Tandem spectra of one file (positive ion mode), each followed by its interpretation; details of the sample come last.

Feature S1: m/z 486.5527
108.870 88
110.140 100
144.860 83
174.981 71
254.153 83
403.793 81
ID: Reads as inorganic or metal-containing ion. Retention time: 1826 s. Energy setting: 55.

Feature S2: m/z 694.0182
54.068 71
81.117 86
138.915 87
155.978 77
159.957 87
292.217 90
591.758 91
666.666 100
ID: Reads as inorganic or metal-containing ion. Retention time: 1845 s. Energy setting: 55.

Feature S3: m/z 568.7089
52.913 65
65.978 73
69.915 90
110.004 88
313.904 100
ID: Reads as inorganic or metal-containing ion. Retention time: 1856 s. Energy setting: 55.

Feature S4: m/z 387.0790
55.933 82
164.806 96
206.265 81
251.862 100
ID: Reads as inorganic or metal-containing ion. Retention time: 1864 s. Energy setting: 55.

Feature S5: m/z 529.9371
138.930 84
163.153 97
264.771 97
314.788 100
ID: Reads as inorganic or metal-containing ion. Retention time: 1879 s. Energy setting: 55.

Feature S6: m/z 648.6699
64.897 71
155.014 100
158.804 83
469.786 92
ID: Reads as inorganic or metal-containing ion. Retention time: 1896 s. Energy setting: 55.

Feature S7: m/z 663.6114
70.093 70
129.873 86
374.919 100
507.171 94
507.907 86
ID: Reads as inorganic or metal-containing ion. Retention time: 1897 s. Energy setting: 55.

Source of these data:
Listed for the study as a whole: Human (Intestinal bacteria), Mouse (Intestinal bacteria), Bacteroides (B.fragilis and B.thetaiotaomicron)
MS platform: Thermo Q-Exactive HF
Preparation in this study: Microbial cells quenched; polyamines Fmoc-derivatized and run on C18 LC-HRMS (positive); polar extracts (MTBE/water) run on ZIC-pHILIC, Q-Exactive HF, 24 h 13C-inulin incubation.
Run details: material: culture medium supernatant; time: 24 h; treatment: 13C-labelled inulin tracer; method: Fmoc-derivatization-LC-HRMS
Dataset: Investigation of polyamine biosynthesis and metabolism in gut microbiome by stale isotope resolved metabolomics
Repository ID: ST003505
